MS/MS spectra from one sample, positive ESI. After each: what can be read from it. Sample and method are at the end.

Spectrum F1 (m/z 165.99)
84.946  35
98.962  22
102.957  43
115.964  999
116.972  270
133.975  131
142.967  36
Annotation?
Reads as inorganic or metal-containing ion. Eluted at 7.1 min.

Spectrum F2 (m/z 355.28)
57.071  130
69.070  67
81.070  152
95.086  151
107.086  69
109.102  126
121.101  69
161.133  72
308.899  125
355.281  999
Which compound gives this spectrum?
Fragments with one fitting formula: 109.102 C8H13+, 107.086 C8H11+, 95.086 C7H11+, 81.070 C6H9+, 69.070 C5H9+, 57.071 C4H9+. Formula: undetermined. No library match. Eluted at 7.1 min.

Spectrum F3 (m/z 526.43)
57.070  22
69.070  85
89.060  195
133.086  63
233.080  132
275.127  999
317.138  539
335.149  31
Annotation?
Fragments with one fitting formula: 133.086 C6H13O3+, 89.060 C4H9O2+, 69.070 C5H9+. Commonly read as 89.060 (polyethylene glycol unit), though other structures fit. Formula: undetermined. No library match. Eluted at 7.1 min.

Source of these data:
Source: Euphorbiaceae
Instrument: Q-Exactive Plus
Preparation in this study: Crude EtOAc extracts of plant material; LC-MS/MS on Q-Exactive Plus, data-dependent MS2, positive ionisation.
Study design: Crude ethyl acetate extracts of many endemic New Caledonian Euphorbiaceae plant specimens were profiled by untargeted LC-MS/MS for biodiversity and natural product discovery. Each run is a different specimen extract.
Run details: method: Q-Exactive Plus, ddMS2, positive mode; material: plant crude extract; extract: ethyl acetate; setting: New Caledonia
Dataset: New Caledonian Euphorbiaceae part2
